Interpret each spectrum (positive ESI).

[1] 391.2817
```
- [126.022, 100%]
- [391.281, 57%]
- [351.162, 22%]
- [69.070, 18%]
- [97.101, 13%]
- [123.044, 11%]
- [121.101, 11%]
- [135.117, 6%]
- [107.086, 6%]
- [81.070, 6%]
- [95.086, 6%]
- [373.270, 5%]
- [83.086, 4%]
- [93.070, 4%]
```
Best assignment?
Low-mass fragments fit 135.117 C10H15+, 123.044 C7H7O2+, 121.101 C9H13+, 107.086 C8H11+, 97.101 C7H13+, 95.086 C7H11+, 81.070 C6H9+, 69.070 C5H9+. Observed at 6.7 min.

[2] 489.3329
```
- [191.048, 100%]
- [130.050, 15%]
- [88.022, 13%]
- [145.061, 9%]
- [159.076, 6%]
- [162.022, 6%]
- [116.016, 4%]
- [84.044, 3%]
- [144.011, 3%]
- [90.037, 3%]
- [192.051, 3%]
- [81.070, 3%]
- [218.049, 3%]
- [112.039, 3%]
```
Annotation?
Low-mass fragments fit 159.076 C6H11N2O3+, 145.061 C5H9N2O3+, 130.050 C5H8NO3+. Observed at 6.8 min.

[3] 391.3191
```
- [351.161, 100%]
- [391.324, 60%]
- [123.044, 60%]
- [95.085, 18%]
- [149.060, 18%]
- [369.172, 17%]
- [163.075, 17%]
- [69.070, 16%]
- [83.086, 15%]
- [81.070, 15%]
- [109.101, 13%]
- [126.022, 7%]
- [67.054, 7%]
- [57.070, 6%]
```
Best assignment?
Low-mass fragments fit 123.044 C7H7O2+, 109.101 C8H13+, 95.085 C7H11+, 83.086 C6H11+, 81.070 C6H9+, 69.070 C5H9+, 67.054 C5H7+, 57.070 C4H9+. Observed at 6.8 min.

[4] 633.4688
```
- [337.234, 100%] "C18H34NaO4+"
- [319.224, 48%] "C18H32NaO3+"
- [633.472, 12%] "C36H66NaO7+ (precursor)"
- [338.237, 8%]
- [320.226, 2%]
- [327.783, 2%]
- [468.831, 2%]
- [199.105, 2%]
- [194.983, 2%]
- [60.009, 2%]
- [188.913, 2%]
- [66.026, 1%]
```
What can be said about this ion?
C36H66NaO7+; most likely C36H66O7 as [M+Na]+. No structure assigned. Observed at 7.1 min.
Chance of each structure for C36H66O7 [M+Na]+: CCCCCC=CCC(O)C(O)CCCCCCCC(=O)OC(CCCCCCCC(=O)O)C(O)CC=CCCCCC (in silico), p=6% | CCCCCC=CCC(O)C(O)CCCCCCCC(=O)OC(CC=CCCCCC)C(O)CCCCCCCC(=O)O (in silico), p=3% | CCCCCCC(O)CC=CCCCCCCC(O)C(=O)OC(CCCCCCC=CCC(O)CCCCCC)C(=O)O (in silico), p=3% | something else, p=88%

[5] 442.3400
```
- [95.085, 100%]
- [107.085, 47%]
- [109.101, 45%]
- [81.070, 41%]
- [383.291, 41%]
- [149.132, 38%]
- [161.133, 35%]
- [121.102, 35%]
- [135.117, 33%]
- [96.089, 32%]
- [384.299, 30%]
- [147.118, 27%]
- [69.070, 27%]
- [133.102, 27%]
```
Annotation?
Best ion formula, uncertain: C29H45O3+. What was isolated is the M+1 isotope of that ion. Observed at 7.3 min.

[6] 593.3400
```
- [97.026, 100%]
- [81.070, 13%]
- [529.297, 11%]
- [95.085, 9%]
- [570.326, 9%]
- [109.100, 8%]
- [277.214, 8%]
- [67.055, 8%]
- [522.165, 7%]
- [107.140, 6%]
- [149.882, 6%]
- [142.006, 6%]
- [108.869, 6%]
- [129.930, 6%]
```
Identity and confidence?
Low-mass fragments fit 109.100 C8H13+, 95.085 C7H11+, 81.070 C6H9+, 67.055 C5H7+. Observed at 7.7 min.

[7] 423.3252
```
- [155.010, 100%]
- [98.984, 48%]
- [95.085, 36%] "C7H11+"
- [109.101, 35%] "C8H13+"
- [121.101, 32%] "C9H13+"
- [183.042, 30%]
- [119.085, 27%] "C9H11+"
- [175.148, 27%] "C13H19+"
- [81.070, 25%] "C6H9+"
- [189.164, 24%] "C14H21+"
- [177.164, 23%] "C13H21+"
- [145.101, 23%] "C11H13+"
- [233.154, 23%] "C15H21O2+ loss of C14H22"
- [187.148, 22%] "C14H19+"
```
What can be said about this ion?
Composition C29H43O2+; not identified further. A better scan would help confirm this. Observed at 7.9 min.

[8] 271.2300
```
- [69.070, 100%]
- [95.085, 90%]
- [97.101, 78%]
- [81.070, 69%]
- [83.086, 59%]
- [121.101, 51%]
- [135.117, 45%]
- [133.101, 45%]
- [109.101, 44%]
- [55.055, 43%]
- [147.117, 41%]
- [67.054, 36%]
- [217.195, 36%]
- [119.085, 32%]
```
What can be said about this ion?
Low-mass fragments fit 69.070 C5H9+, 67.054 C5H7+, 55.055 C4H7+. Observed at 8.1 min.

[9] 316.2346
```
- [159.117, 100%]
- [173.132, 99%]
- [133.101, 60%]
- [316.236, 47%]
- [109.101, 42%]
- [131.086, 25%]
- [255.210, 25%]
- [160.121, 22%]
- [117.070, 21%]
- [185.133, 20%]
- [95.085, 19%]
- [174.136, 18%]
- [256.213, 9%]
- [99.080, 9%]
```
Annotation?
C21H31O2+; most likely C21H30O2 as [M+H]+. No structure assigned. What was isolated is the M+1 isotope of that ion. Observed at 8.1 min.

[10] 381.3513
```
- [381.351, 100%] "C28H45+ (precursor)"
- [95.085, 49%] "C7H11+"
- [161.133, 39%] "C12H17+"
- [147.117, 38%] "C11H15+"
- [135.117, 37%] "C10H15+"
- [109.101, 34%] "C8H13+"
- [175.149, 34%]
- [133.101, 14%] "C10H13+"
- [81.070, 14%] "C6H9+"
- [72.081, 13%]
- [107.085, 12%] "C8H11+"
- [159.117, 12%] "C12H15+"
- [149.133, 12%] "C11H17+"
- [97.101, 11%] "C7H13+"
```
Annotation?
Composition C28H45+; not identified further. Likely class: Steroids and steroid derivatives. Observed at 8.2 min.
Chance of each structure for C28H46O [M+H-H2O]+: 24-Methylenecholesterol, C=C(CCC(C)C1CCC2C3CC=C4CC(O)CCC4(C)C3CCC12C)C(C)C, p=12% | something else, p=88%

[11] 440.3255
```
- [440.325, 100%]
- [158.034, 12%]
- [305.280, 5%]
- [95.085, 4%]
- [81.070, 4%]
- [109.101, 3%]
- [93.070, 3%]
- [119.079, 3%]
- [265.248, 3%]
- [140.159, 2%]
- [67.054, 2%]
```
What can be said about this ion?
Low-mass fragments fit 109.101 C8H13+, 95.085 C7H11+, 93.070 C7H9+, 81.070 C6H9+, 67.054 C5H7+. Observed at 8.2 min.

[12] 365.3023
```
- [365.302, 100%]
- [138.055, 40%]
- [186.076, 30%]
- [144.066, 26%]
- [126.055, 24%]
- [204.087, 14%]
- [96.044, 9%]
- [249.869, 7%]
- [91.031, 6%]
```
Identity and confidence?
Low-mass fragments fit 144.066 C6H10NO3+, 138.055 C7H8NO2+, 126.055 C6H8NO2+, 96.044 C5H6NO+. Observed at 8.3 min.

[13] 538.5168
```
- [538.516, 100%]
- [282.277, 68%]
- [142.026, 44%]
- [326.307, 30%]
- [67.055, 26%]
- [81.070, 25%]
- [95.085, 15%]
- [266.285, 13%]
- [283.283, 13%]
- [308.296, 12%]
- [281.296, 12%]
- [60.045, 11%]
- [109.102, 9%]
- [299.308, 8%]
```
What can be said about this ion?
Low-mass fragments fit 109.102 C8H13+, 95.085 C7H11+, 81.070 C6H9+, 67.055 C5H7+, 60.045 C2H6NO+. Observed at 8.3 min.

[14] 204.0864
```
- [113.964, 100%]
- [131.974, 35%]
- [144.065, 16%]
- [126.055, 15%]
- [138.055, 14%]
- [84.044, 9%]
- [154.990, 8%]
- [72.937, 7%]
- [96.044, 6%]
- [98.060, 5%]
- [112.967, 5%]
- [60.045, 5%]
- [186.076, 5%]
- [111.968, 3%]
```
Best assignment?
Composition C8H14NO5+; not identified further. Some main peaks are unassigned, so the spectrum may be mixed. Observed at 8.4 min.

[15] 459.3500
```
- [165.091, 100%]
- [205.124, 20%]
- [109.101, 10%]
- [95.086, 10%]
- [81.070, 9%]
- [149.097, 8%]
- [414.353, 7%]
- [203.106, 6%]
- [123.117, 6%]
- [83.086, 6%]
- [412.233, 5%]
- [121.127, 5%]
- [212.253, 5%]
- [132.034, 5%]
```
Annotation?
Low-mass fragments fit 123.117 C9H15+, 109.101 C8H13+, 95.086 C7H11+, 83.086 C6H11+, 81.070 C6H9+. Ranked ion formulas (unconfirmed): C26H51O4S+ (score 0.27, explains 66%). Observed at 8.5 min.

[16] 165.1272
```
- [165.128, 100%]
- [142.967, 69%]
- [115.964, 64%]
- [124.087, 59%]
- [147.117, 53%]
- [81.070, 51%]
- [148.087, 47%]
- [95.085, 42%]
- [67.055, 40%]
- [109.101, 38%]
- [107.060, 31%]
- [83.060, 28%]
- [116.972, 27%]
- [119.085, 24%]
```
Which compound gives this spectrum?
Best ion formula, uncertain: C11H17O+. Observed at 8.5 min.

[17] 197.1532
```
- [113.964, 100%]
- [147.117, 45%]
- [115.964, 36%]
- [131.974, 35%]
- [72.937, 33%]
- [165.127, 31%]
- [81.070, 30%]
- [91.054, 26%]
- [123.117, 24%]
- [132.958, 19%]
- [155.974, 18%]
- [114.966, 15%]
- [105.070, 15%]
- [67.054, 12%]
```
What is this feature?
Composition C12H21O2+; not identified further. This ion alone may not settle the call. Some main peaks are unassigned, so the spectrum may be mixed. Observed at 8.5 min.

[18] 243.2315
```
- [243.232, 100%] "C15H31O2+ (precursor)"
- [57.070, 47%] "C4H9+ loss of C11H22O2"
- [103.075, 35%] "C5H11O2+ loss of C10H20"
- [71.086, 28%] "C5H11+ loss of C10H20O2"
- [117.091, 22%] "C6H13O2+ loss of C9H18"
- [69.070, 18%] "C5H9+ loss of C10H22O2"
- [85.101, 15%] "C6H13+ loss of C9H18O2"
- [83.086, 14%] "C6H11+ loss of C9H20O2"
- [121.101, 8%] "C9H13+ loss of C6H18O2"
- [55.055, 7%] "C4H7+ loss of C11H24O2"
- [73.065, 7%] "C4H9O+ loss of C11H22O"
- [81.070, 7%] "C6H9+ loss of C9H22O2"
- [97.101, 6%] "C7H13+ loss of C8H18O2"
- [109.101, 6%] "C8H13+ loss of C7H18O2"
```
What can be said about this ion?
C15H31O2+; most likely C15H30O2 as [M+H]+. No structure assigned. Likely class: Fatty Acyls. Observed at 8.6 min.
Chance of each structure for C15H30O2 [M+H]+: Pentadecanoic acid, CCCCCCCCCCCCCCC(=O)O, p=12% | Methyl tetradecanoate, CCCCCCCCCCCCCC(=O)OC, p=4% | something else, p=84%

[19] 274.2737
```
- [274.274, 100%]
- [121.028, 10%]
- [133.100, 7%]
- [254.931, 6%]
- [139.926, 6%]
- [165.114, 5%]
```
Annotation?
Best ion formula, uncertain: C16H36NO2+. Observed at 8.7 min.

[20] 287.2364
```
- [287.237, 100%] "C20H31O+ (precursor)"
- [269.225, 53%]
- [105.070, 48%] "C8H9+ loss of C12H22O"
- [171.117, 45%] "C13H15+ loss of C7H16O"
- [131.085, 45%] "C10H11+ loss of C10H20O"
- [157.101, 35%] "C12H13+ loss of C8H18O"
- [117.070, 24%] "C9H9+ loss of C11H22O"
- [57.070, 21%] "C4H9+"
- [85.101, 14%] "C6H13+"
- [185.133, 13%] "C14H17+ loss of C6H14O"
- [213.164, 12%] "C16H21+ loss of C4H10O"
- [145.101, 12%] "C11H13+ loss of C9H18O"
- [161.096, 10%] "C11H13O+ loss of C9H18"
- [199.148, 10%] "C15H19+ loss of C5H12O"
```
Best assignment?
Composition C20H31O+; not identified further. Observed at 8.7 min.

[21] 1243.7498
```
- [186.076, 100%] "C8H12NO4+"
- [204.086, 97%] "C8H14NO5+"
- [366.138, 76%] "C14H24NO10+"
- [138.055, 57%] "C7H8NO2+"
- [126.055, 55%] "C6H8NO2+"
- [144.065, 48%] "C6H10NO3+"
- [60.045, 17%] "C2H6NO+"
- [168.066, 17%] "C8H10NO3+"
- [264.269, 16%] "C18H34N+"
- [98.060, 5%] "C5H8NO+"
- [96.044, 5%] "C5H6NO+"
- [626.693, 4%]
- [615.386, 4%]
- [975.204, 4%]
```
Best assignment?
Tentatively iGb4Cer t18:0/16:1, CCCCCCC=CCCCCCCCC(=O)NC(COC1OC(CO)C(OC2OC(CO)C(O)C(OC3OC(CO)C(O)C(OC4OC(CO)C(O)C(O)C4NC(C)=O)C3O)C2O)C(O)C1O)C(O)C(O)CCCCCCCCCCCCCC or a related isomer (C60H110N2O24, [M+H]+). Likely class: Sphingolipids. Observed at 8.8 min.

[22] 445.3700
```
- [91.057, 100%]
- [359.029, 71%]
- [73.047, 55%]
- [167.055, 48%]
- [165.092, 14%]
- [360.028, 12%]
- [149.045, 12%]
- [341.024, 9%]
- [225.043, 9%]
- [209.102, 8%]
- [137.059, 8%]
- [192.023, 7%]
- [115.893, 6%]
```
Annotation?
Likely siloxane background ion. Observed at 8.8 min.

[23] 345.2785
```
- [345.278, 100%] "C23H37O2+ (precursor)"
- [81.070, 27%] "C6H9+"
- [133.101, 24%] "C10H13+"
- [95.085, 24%] "C7H11+"
- [161.132, 23%] "C12H17+ loss of C11H20O2"
- [119.085, 23%] "C9H11+"
- [121.101, 22%] "C9H13+"
- [147.117, 22%] "C11H15+ loss of C12H22O2"
- [109.101, 21%] "C8H13+"
- [175.148, 20%] "C13H19+ loss of C10H18O2"
- [93.070, 20%] "C7H9+"
- [135.117, 19%] "C10H15+"
- [107.085, 19%] "C8H11+"
- [67.054, 18%] "C5H7+"
```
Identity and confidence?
A weak lead: FA 22:4;O methyl ester, C23H38O3, [M+H-H2O]+. Observed at 8.8 min.

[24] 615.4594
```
- [615.460, 100%] "C36H64NaO6+ (precursor)"
- [335.219, 30%] "C18H32NaO4+"
- [89.060, 11%]
- [537.853, 8%]
- [413.935, 7%]
- [105.894, 7%]
- [107.034, 7%] "C3H7O4+"
- [89.065, 6%]
- [160.138, 6%]
```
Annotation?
Best ion formula, uncertain: C36H64NaO6+. Observed at 8.8 min.

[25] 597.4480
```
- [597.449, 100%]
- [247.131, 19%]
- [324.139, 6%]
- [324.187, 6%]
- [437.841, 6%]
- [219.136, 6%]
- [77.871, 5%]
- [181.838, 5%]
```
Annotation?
Best ion formula, uncertain: C36H62NaO5+. This ion alone may not settle the call. Observed at 8.9 min.

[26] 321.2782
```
- [95.085, 100%] "C7H11+"
- [81.070, 92%] "C6H9+"
- [299.061, 68%]
- [67.054, 53%] "C5H7+"
- [109.101, 50%] "C8H13+"
- [321.278, 34%] "C21H37O2+ (precursor)"
- [123.117, 21%] "C9H15+ loss of C12H22O2"
- [121.101, 17%] "C9H13+"
- [69.070, 14%] "C5H9+"
- [173.132, 12%] "C13H17+ loss of C8H20O2"
- [93.070, 12%] "C7H9+"
- [83.086, 12%] "C6H11+"
- [137.132, 12%] "C10H17+ loss of C11H20O2"
- [107.085, 11%] "C8H11+"
```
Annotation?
A weak lead: FA 20:2;O methyl ester, C21H38O3, [M+H-H2O]+. Observed at 9.0 min.

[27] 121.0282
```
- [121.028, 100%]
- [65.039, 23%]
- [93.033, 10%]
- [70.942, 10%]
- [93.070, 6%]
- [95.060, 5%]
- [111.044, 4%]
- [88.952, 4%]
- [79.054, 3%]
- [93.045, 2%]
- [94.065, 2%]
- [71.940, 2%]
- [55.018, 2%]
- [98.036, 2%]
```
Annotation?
[M+H-H2O]+ of C7H6O3, probably Salicylic acid, O=C(O)c1ccccc1O. Observed at 9.0 min.

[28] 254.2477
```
- [254.247, 100%] "C16H32NO+ (precursor)"
- [83.086, 61%] "C6H11+ loss of C10H21NO"
- [69.070, 40%] "C5H9+ loss of C11H23NO"
- [97.101, 30%] "C7H13+ loss of C9H19NO"
- [219.211, 30%] "C16H27+ loss of H2O + NH3"
- [95.085, 29%] "C7H11+ loss of C9H21NO"
- [57.070, 28%] "C4H9+ loss of C12H23NO"
- [237.221, 23%] "C16H29O+ loss of NH3"
- [109.101, 23%] "C8H13+ loss of C8H19NO"
- [81.070, 23%] "C6H9+ loss of C10H23NO"
- [135.117, 22%] "C10H15+ loss of C6H17NO"
- [55.055, 20%] "C4H7+ loss of C12H25NO"
- [149.132, 18%]
- [121.101, 17%] "C9H13+ loss of C7H19NO"
```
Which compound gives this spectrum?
C16H32NO+; most likely C16H31NO as [M+H]+. No structure assigned. Likely class: Fatty Acyls. Observed at 9.1 min.

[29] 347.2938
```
- [347.294, 100%] "C23H39O2+ (precursor)"
- [121.101, 61%] "C9H13+"
- [135.117, 39%] "C10H15+"
- [81.070, 32%] "C6H9+"
- [235.052, 31%]
- [95.086, 31%] "C7H11+"
- [93.070, 22%] "C7H9+"
- [109.101, 20%] "C8H13+"
- [107.086, 19%] "C8H11+"
- [67.054, 18%] "C5H7+"
- [57.070, 11%] "C4H9+"
- [133.101, 10%] "C10H13+"
- [163.148, 9%] "C12H19+ loss of C11H20O2"
- [291.113, 9%]
```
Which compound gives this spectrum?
Best ion formula, uncertain: C23H39O2+. The call may need more than this one scan. Observed at 9.1 min.

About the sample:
Species: Mus musculus
Instrument: Q Exactive
Treatment: BBS (control)
Material: stool
Time: necropsy
Latitude and longitude as deposited: 42.06 N, 87.67 W
Method: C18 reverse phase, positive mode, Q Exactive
Sleep: sleep deprivation
Extract: methanol-water (1:1)
Strain: C57BL/6N
Data set: ONR Primary - Stool
